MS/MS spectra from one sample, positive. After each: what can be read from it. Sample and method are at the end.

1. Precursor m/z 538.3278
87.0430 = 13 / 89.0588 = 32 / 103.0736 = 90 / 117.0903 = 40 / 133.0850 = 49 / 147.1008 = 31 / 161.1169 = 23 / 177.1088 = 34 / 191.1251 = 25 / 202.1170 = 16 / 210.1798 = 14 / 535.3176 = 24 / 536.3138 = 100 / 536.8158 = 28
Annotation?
Fragments with one fitting formula: 89.0588 C4H9O2+, 87.0430 C4H7O2+. Commonly read as 89.0588 (polyethylene glycol unit), though other structures fit. No formula scored well. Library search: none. Observed at 260 s.

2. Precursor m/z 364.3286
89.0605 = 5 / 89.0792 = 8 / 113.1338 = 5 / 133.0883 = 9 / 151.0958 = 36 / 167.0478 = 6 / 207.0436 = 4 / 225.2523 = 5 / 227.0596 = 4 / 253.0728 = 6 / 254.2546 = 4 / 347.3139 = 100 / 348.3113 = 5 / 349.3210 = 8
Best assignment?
Fragments with one fitting formula: 113.1338 C8H17+, 89.0605 C4H9O2+. No formula scored well. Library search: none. Observed at 443 s.

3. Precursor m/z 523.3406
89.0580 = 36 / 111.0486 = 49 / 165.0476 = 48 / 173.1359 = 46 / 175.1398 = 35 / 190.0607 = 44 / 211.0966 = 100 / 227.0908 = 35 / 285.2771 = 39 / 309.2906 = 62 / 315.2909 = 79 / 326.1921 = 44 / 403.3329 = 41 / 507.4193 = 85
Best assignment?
Fragments with one fitting formula: 89.0580 C4H9O2+. Commonly read as 89.0580 (polyethylene glycol unit), though other structures fit. No formula scored well. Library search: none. Observed at 466 s.

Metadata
Species: Homo sapiens
Mass spectrometer: maXis
Run details: clinical group: healthy; extract: ethanol-water 1:1; method: C18 reverse phase, ESI positive, maXis; material: facial skin swab
Study: Shiseido skin samples
